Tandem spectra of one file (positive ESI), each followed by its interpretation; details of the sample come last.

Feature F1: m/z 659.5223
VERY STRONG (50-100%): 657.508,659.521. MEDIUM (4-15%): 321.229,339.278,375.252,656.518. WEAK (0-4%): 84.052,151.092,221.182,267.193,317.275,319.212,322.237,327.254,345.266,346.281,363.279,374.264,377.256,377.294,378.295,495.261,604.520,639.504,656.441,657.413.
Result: Reads as inorganic or metal-containing ion. A better scan would help confirm this. RT 469 s.

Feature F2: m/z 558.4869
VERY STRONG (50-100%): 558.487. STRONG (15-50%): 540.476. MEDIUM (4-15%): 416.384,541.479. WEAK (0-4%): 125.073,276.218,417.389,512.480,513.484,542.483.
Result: Formula candidates: C31H64N3O5+ (75% of fragment height). Precursor loses H2O to 540.476. RT 514 s.

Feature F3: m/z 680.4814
VERY STRONG (50-100%): 495.264 [C30H40O4P+],551.326 [C34H48O4P+],607.390 [C38H56O4P+ loss of C4H11N],663.456 [C42H64O4P+ loss of NH3]. STRONG (15-50%): 439.197,496.267,552.332,608.394,664.459 [C42H65O4P+•]. MEDIUM (4-15%): 440.201,497.266,553.333,609.399,665.462. WEAK (0-4%): 383.133,677.475.
Result: Likely Tris(2,4-di-tert-butylphenyl)phosphate, CC(C)(C)c1ccc(OP(=O)(Oc2ccc(C(C)(C)C)cc2C(C)(C)C)Oc2ccc(C(C)(C)C)cc2C(C)(C)C)c(C(C)(C)C)c1 (C42H63O4P, [M+NH4]+). Likely class: Organic phosphoric acids and derivatives. RT 510 s.
Candidates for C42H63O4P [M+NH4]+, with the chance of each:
  Tris(2,4-di-tert-butylphenyl)phosphate, CC(C)(C)c1ccc(OP(=O)(Oc2ccc(C(C)(C)C)cc2C(C)(C)C)Oc2ccc(C(C)(C)C)cc2C(C)(C)C)c(C(C)(C)C)c1 (0.80)
  something else (0.20)

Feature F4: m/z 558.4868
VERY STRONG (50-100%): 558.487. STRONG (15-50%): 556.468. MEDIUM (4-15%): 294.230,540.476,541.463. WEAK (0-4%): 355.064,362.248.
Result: Best ion formula, uncertain: C36H64NO3+. A better scan would help confirm this. RT 500 s.

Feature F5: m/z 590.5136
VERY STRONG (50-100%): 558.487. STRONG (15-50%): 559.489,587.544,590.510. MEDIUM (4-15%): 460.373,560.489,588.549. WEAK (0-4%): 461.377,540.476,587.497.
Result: Formula candidates: C37H68NO4+ (34% of fragment height). Precursor loses CH4O to 558.487. RT 488 s.

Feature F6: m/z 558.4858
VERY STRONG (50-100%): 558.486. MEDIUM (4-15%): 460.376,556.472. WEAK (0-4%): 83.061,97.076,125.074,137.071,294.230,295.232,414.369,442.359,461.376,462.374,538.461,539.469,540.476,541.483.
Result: Precursor loses H2O to 540.476. Fragments with one fitting formula: 97.076 C5H9N2+, 83.061 C4H7N2+. RT 490 s.

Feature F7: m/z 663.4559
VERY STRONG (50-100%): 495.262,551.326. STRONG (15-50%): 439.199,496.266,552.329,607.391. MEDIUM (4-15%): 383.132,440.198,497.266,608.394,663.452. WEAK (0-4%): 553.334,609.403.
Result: Best ion formula, uncertain: C42H64O4P+. This ion alone may not settle the call. RT 510 s.

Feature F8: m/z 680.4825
VERY STRONG (50-100%): 495.263 [C30H40O4P+],551.326 [C34H48O4P+],607.391 [C38H56O4P+ loss of C4H11N],663.454 [C42H64O4P+ loss of NH3]. STRONG (15-50%): 439.197,496.265,552.331,608.390 [C37H55NO4P+ loss of C5H12],664.461 [C42H65O4P+•]. MEDIUM (4-15%): 440.203,497.269,553.334,609.397,665.461,677.495,678.479. WEAK (0-4%): 162.028,325.201,327.215,383.139,398.302,552.277,562.515,610.404,678.377,678.575.
Result: Best ion formula, uncertain: C42H67NO4P+. Likely class: Organic phosphoric acids and derivatives. RT 506 s.

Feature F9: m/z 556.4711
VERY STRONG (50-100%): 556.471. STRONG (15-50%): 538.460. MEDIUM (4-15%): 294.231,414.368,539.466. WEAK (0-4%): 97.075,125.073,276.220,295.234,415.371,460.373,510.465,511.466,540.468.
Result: Formula candidates: C31H62N3O5+ (70% of fragment height). Precursor loses H2O to 538.460. RT 486 s.

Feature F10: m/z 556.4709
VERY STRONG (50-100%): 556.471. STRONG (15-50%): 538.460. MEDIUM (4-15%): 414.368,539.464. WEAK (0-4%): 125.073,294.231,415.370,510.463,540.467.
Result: Formula candidates: C31H62N3O5+ (76% of fragment height). Precursor loses H2O to 538.460. RT 485 s.

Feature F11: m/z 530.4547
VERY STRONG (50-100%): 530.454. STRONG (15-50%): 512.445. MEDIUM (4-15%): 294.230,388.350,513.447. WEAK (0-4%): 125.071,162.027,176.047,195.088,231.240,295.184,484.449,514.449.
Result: Precursor loses H2O to 512.445. Fragments with one fitting formula: 125.071 C6H9N2O+. RT 482 s.

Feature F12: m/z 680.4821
VERY STRONG (50-100%): 495.263,551.327 [C34H48O4P+],607.390 [C38H56O4P+ loss of C4H11N]. STRONG (15-50%): 439.197,496.266,552.330,608.392,663.455 [C42H64O4P+ loss of NH3],664.459. MEDIUM (4-15%): 383.128,440.203,497.265,553.338,609.398,665.468. WEAK (0-4%): 162.028,384.133,441.213,551.262,677.411,677.508.
Result: Best ion formula, uncertain: C42H67NO4P+. Likely class: Organic phosphoric acids and derivatives. RT 513 s.

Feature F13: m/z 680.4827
VERY STRONG (50-100%): 495.262,551.326 [C34H48O4P+],607.390 [C38H56O4P+ loss of C4H11N],663.456 [C42H64O4P+ loss of NH3]. STRONG (15-50%): 439.199,496.268,552.330,608.395,664.460. MEDIUM (4-15%): 440.200,553.327,609.400,665.460,677.473. WEAK (0-4%): 327.218,363.161,383.134,497.272,678.492.
Result: Best ion formula, uncertain: C42H67NO4P+. Likely class: Organic phosphoric acids and derivatives. RT 508 s.

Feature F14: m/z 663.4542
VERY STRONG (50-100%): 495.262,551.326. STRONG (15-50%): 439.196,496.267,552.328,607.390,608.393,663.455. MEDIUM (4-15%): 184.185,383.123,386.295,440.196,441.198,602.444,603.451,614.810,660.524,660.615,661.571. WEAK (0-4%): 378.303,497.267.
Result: Best ion formula, uncertain: C42H64O4P+. This ion alone may not settle the call. RT 513 s.

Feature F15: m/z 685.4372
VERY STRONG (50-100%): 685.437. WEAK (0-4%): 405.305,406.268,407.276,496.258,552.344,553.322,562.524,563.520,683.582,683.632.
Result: Best ion formula, uncertain: C42H63NaO4P+. This ion alone may not settle the call. RT 504 s.

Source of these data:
Study organism: Several mushrooms species
Instrument: impact HD
Study design: Wild mushroom fruiting bodies collected at a regional mushroom festival were profiled by untargeted LC-MS/MS to catalogue their metabolites. Samples are many different species with no treatment groups; blanks and QC runs are included.
Run details: setting: wild collected, mushroom festival, rural; material: mushroom fruiting body tissue; extract: methanol
Title: Mount Pisgah Mushrooms 2019 Samples
MassIVE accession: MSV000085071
